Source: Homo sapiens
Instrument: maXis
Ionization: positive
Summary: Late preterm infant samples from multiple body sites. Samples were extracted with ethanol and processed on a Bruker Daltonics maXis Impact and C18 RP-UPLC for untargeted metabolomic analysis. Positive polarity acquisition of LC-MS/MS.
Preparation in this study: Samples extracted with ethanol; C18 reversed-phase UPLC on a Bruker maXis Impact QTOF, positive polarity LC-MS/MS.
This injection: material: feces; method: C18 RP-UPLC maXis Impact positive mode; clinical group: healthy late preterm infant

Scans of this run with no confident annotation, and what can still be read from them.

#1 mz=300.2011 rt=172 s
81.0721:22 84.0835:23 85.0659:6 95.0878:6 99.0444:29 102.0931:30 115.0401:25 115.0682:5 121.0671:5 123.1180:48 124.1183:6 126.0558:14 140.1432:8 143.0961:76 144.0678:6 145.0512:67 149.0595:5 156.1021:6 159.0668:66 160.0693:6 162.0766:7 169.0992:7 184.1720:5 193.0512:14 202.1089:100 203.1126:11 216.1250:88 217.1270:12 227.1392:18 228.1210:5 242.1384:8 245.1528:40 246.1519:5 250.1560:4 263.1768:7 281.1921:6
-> By mass alone: 140.1432 C9H18N+, 123.1180 C9H15+, 95.0878 C7H11+, 81.0721 C6H9+.

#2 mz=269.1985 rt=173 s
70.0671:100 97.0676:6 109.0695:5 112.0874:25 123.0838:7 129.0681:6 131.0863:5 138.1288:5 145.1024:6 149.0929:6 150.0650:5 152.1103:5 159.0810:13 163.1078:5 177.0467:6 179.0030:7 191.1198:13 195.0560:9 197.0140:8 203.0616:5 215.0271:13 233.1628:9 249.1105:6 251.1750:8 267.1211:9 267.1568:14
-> Tentative composition C13H25N4O2+. A better scan would help confirm this.
Peak formulas, by exact mass: m/z 191.1198 C11H15N2O+ (loss of C2H10N2O) | m/z 145.1024 C11H13+ | m/z 138.1288 C9H16N+ | m/z 131.0863 C10H11+ | m/z 129.0681 C5H9N2O2+ | m/z 112.0874 C5H10N3+ | m/z 70.0671 C4H8N+

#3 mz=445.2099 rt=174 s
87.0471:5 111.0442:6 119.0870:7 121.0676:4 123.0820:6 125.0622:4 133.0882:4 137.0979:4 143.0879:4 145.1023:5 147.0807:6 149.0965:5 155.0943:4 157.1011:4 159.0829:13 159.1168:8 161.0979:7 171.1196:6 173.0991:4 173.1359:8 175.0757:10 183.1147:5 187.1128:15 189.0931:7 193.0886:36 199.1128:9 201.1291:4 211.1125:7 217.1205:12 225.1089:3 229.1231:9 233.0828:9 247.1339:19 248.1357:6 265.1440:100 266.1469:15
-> C21H33O10+; most likely C21H32O10 as [M+H]+. No structure assigned. A better scan would help confirm this.
Peak formulas, by exact mass: m/z 265.1440 C15H21O4+ | m/z 247.1339 C15H19O3+ | m/z 233.0828 C13H13O4+ | m/z 229.1231 C15H17O2+ | m/z 211.1125 C15H15O+ | m/z 201.1291 C14H17O+ | m/z 199.1128 C14H15O+ | m/z 193.0886 C11H13O3+ | m/z 189.0931 C12H13O2+ | m/z 187.1128 C13H15O+ | m/z 175.0757 C11H11O2+ | m/z 171.1196 C13H15+ | m/z 161.0979 C11H13O+ | m/z 159.1168 C12H15+ | m/z 159.0829 C11H11O+ | m/z 157.1011 C12H13+ | m/z 149.0965 C10H13O+ | m/z 147.0807 C10H11O+ | m/z 145.1023 C11H13+ | m/z 137.0979 C9H13O+ | m/z 133.0882 C6H13O3+ | m/z 125.0622 C7H9O2+ | m/z 123.0820 C8H11O+ | m/z 119.0870 C9H11+ | m/z 111.0442 C6H7O2+

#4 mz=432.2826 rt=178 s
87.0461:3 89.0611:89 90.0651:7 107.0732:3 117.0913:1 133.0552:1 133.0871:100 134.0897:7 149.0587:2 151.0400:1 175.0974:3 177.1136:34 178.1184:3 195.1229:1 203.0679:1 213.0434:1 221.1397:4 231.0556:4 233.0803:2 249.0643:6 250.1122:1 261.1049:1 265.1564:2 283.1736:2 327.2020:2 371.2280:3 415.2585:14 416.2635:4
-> Likely Nonaethylene glycol, OCCOCCOCCOCCOCCOCCOCCOCCOCCO (C18H38O10, [M+NH4]+). Likely class: Organooxygen compounds.
Chance of each structure for C18H38O10 [M+NH4]+: Nonaethylene glycol, OCCOCCOCCOCCOCCOCCOCCOCCOCCO 0.86 | not listed 0.14
Peak formulas, by exact mass: m/z 415.2585 C18H39O10+ (loss of NH3) | m/z 221.1397 C10H21O5+ (*CCOCCOCCOCCOCCO) | m/z 177.1136 C8H17O4+ (*CCOCCOCCOCCO) | m/z 133.0871 C6H13O3+ (*CCOCCOCCO) | m/z 89.0611 C4H9O2+ (*CCOCCO)

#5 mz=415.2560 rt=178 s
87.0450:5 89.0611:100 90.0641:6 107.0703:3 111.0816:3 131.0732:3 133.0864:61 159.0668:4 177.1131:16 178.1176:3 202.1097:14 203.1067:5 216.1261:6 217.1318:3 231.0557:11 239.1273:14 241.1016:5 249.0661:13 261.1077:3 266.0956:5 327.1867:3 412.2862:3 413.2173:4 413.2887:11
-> Likely Nonaethylene glycol, OCCOCCOCCOCCOCCOCCOCCOCCOCCO (C18H38O10, [M+H]+). Likely class: Organooxygen compounds.
Chance of each structure for C18H38O10 [M+H]+: Nonaethylene glycol, OCCOCCOCCOCCOCCOCCOCCOCCOCCO 0.78 | not listed 0.22
Peak formulas, by exact mass: m/z 203.1067 C13H15O2+ | m/z 177.1131 C8H17O4+ (*CCOCCOCCOCCO) | m/z 133.0864 C6H13O3+ (*CCOCCOCCO) | m/z 89.0611 C4H9O2+ (*CCOCCO) | m/z 87.0450 C4H7O2+

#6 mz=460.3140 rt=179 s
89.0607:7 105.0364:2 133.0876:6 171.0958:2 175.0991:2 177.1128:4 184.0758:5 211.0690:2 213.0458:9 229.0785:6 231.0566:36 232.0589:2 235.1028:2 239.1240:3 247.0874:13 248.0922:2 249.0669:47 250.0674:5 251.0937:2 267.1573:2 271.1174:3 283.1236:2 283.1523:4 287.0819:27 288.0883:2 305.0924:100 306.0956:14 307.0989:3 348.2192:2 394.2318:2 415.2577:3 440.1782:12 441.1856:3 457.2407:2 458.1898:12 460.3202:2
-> Tentative composition C20H46NO10+. A better scan would help confirm this. Some main peaks are unassigned, so the spectrum may be mixed.

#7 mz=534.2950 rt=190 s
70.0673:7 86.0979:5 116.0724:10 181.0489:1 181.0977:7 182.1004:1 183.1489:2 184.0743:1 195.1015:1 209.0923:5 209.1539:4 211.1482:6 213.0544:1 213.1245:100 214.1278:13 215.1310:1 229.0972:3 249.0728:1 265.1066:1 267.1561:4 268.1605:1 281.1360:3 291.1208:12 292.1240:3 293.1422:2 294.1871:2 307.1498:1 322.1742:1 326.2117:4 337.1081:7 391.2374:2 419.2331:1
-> C26H40N5O7+; most likely C26H39N5O7 as [M+H]+. No structure assigned. A better scan would help confirm this.
Peak formulas, by exact mass: m/z 337.1081 C15H17N2O7+ | m/z 267.1561 C10H23N2O6+ | m/z 213.1245 C10H17N2O3+ | m/z 211.1482 C16H19+ | m/z 209.1539 C13H21O2+ | m/z 209.0923 C10H13N2O3+ | m/z 181.0977 C9H13N2O2+ | m/z 116.0724 C5H10NO2+ | m/z 86.0979 C5H12N+ | m/z 70.0673 C4H8N+

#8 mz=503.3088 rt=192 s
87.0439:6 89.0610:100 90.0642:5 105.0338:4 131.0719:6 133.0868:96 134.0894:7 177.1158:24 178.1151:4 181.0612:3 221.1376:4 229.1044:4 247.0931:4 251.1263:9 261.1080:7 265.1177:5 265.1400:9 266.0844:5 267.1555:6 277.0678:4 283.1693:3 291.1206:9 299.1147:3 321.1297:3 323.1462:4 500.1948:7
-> Likely undecaethylene glycol, OCCOCCOCCOCCOCCOCCOCCOCCOCCOCCOCCO (C22H46O12, [M+H]+). Likely class: Organooxygen compounds. A better scan would help confirm this.
Chance of each structure for C22H46O12 [M+H]+: undecaethylene glycol, OCCOCCOCCOCCOCCOCCOCCOCCOCCOCCOCCO 0.78 | not listed 0.22
Peak formulas, by exact mass: m/z 251.1263 C14H19O4+ | m/z 229.1044 C18H13+ | m/z 133.0868 C6H13O3+ (*CCOCCOCCO) | m/z 131.0719 C6H11O3+ | m/z 89.0610 C4H9O2+ (*CCOCCO) | m/z 87.0439 C4H7O2+

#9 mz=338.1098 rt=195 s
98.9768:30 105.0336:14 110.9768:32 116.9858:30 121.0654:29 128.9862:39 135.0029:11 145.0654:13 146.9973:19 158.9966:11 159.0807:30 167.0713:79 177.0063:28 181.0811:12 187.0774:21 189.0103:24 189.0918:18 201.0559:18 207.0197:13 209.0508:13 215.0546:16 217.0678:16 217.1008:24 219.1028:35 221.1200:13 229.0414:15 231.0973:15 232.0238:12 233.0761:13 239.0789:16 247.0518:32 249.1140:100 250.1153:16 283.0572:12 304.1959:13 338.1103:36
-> [M+Na]+ of C18H18O5; best candidate, uncertain: Diethylene glycol dibenzoate, O=C(OCCOCCOC(=O)c1ccccc1)c1ccccc1. What was isolated is the M+1 isotope of that ion.

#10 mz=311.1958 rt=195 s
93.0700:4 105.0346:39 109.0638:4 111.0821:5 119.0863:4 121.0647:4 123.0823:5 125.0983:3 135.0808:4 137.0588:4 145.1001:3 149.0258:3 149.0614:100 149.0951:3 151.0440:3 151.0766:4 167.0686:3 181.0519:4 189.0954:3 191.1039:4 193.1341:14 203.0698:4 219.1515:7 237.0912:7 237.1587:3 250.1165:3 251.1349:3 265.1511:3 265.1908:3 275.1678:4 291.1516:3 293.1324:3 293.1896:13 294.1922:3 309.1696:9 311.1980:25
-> Tentative composition C16H27N2O4+. A better scan would help confirm this.
Peak formulas, by exact mass: m/z 311.1980 C16H27N2O4+ (precursor) | m/z 293.1896 C16H25N2O3+ (loss of H2O) | m/z 219.1515 C13H19N2O+ (loss of C3H8O3) | m/z 193.1341 C11H17N2O+ | m/z 181.0519 C9H9O4+ | m/z 151.0766 C9H11O2+ | m/z 149.0614 C9H9O2+ | m/z 137.0588 C8H9O2+ | m/z 123.0823 C8H11O+ | m/z 121.0647 C8H9O+ | m/z 111.0821 C7H11O+ | m/z 105.0346 C7H5O+

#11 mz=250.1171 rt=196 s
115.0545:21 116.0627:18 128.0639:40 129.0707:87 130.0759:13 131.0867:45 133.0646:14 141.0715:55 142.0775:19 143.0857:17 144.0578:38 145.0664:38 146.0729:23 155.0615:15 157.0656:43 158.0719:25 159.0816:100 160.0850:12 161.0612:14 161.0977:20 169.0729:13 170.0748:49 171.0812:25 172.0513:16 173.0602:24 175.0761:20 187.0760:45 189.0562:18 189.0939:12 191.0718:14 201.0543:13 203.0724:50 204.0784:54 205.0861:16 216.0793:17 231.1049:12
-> Ion formula C14H17O4+; adduct and structure open. What was isolated is the M+1 isotope of that ion.

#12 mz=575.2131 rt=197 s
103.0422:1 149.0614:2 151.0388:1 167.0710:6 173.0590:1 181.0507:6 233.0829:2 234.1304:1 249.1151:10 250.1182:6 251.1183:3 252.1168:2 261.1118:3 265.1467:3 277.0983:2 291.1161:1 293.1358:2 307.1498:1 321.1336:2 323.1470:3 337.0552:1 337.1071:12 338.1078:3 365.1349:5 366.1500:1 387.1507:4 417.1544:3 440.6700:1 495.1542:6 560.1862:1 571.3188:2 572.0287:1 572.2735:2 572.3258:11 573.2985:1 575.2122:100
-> [M+Na]+ of C27H36O12; probably Lyoniside, COc1cc(C2c3c(cc(OC)c(O)c3OC)CC(CO)C2COC2OCC(O)C(O)C2O)cc(OC)c1O or a near isomer. A better scan would help confirm this.
Chance of each structure for C27H36O12 [M+Na]+: Lyoniside, COc1cc(C2c3c(cc(OC)c(O)c3OC)CC(CO)C2COC2OCC(O)C(O)C2O)cc(OC)c1O 0.23 | COc1cc(C2c3c(cc(OC)c(OC4OCC(O)C(O)C4O)c3OC)CC(CO)C2CO)cc(OC)c1O 0.04 | not listed 0.73
Peak formulas, by exact mass: m/z 575.2122 C27H36NaO12+ (precursor) | m/z 387.1507 C14H27O12+ | m/z 365.1349 C20H22NaO5+ | m/z 337.1071 C18H18NaO5+ | m/z 265.1467 C15H21O4+ | m/z 249.1151 C14H17O4+ | m/z 233.0829 C13H13O4+ | m/z 181.0507 C9H9O4+ | m/z 167.0710 C9H11O3+ | m/z 149.0614 C9H9O2+

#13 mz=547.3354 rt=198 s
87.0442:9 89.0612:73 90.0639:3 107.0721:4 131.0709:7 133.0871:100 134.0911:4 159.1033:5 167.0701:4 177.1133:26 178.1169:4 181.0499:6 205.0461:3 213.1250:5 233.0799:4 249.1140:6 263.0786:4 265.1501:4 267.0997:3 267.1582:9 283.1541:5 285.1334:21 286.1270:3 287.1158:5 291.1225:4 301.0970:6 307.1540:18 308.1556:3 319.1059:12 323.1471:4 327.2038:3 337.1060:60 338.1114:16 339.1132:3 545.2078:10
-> [M+H]+ of C24H50O13; best candidate, uncertain: dodecaethylene glycol, OCCOCCOCCOCCOCCOCCOCCOCCOCCOCCOCCOCCO. Likely class: Organooxygen compounds. A better scan would help confirm this.
Chance of each structure for C24H50O13 [M+H]+: dodecaethylene glycol, OCCOCCOCCOCCOCCOCCOCCOCCOCCOCCOCCOCCO 0.69 | not listed 0.31
Peak formulas, by exact mass: m/z 291.1225 C16H19O5+ | m/z 287.1158 C13H19O7+ | m/z 285.1334 C14H21O6+ | m/z 283.1541 C15H23O5+ | m/z 267.1582 C15H23O4+ | m/z 263.0786 C10H15O8+ | m/z 249.1140 C14H17O4+ | m/z 233.0799 C13H13O4+ | m/z 181.0499 C9H9O4+ | m/z 177.1133 C8H17O4+ | m/z 159.1033 C8H15O3+ | m/z 133.0871 C6H13O3+ | m/z 131.0709 C6H11O3+ | m/z 107.0721 C4H11O3+ | m/z 89.0612 C4H9O2+ | m/z 87.0442 C4H7O2+

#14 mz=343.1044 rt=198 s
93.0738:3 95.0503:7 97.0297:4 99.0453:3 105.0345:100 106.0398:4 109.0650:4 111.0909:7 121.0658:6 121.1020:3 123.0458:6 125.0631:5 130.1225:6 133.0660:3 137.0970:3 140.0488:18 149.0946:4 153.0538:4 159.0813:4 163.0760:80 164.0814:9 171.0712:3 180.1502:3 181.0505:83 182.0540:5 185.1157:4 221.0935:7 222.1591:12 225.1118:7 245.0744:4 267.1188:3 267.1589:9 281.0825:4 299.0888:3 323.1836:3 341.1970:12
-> Tentatively COc1cc(C(=O)OCC2OC(O)C(O)C(O)C2O)cc(OC)c1O or a related isomer (C15H20O10, [M+H-H2O]+).
Chance of each structure for C15H20O10 [M+H-H2O]+: COc1cc(C(=O)OCC2OC(O)C(O)C(O)C2O)cc(OC)c1O 0.30 | Benzoic acid + 1O, 2MeO, O-Hex, COc1cc(C(=O)OC2OC(CO)C(O)C(O)C2O)cc(OC)c1O 0.08 | COc1cc(C(=O)OC2C(O)OC(CO)C(O)C2O)cc(OC)c1O 0.05 | COc1cc(C(=O)OC2C(O)C(O)OC(CO)C2O)cc(OC)c1O (in silico) 0.04 | not listed 0.53
Peak formulas, by exact mass: m/z 225.1118 C12H17O4+ | m/z 181.0505 C9H9O4+ | m/z 163.0760 C10H11O2+ | m/z 159.0813 C11H11O+ | m/z 123.0458 C7H7O2+ | m/z 121.0658 C8H9O+ | m/z 105.0345 C7H5O+ | m/z 97.0297 C5H5O2+ | m/z 95.0503 C6H7O+

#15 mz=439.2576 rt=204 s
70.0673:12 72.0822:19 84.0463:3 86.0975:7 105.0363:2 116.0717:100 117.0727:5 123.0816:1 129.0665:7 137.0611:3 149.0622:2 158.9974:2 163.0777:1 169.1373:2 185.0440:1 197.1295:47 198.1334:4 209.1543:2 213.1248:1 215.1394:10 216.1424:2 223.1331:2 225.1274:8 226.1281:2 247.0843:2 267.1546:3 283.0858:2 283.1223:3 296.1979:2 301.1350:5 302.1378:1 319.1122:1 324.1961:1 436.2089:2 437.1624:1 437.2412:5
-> C21H35N4O6+; most likely C21H34N4O6 as [M+H]+. No structure assigned. A better scan would help confirm this.
Peak formulas, by exact mass: m/z 225.1274 C16H17O+ | m/z 215.1394 C10H19N2O3+ | m/z 197.1295 C10H17N2O2+ | m/z 129.0665 C5H9N2O2+ | m/z 116.0717 C5H10NO2+ | m/z 86.0975 C5H12N+ | m/z 72.0822 C4H10N+ | m/z 70.0673 C4H8N+

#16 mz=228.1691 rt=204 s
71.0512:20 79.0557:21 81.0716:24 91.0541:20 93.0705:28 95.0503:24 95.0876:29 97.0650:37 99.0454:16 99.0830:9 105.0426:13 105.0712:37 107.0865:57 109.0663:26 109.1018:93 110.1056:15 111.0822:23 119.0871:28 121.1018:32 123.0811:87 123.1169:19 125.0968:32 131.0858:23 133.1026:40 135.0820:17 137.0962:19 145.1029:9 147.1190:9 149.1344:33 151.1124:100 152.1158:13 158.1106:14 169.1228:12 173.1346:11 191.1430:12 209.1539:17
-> C13H23O3+; most likely C13H22O3 as [M+H]+. No structure assigned. What was isolated is the M+1 isotope of that ion.
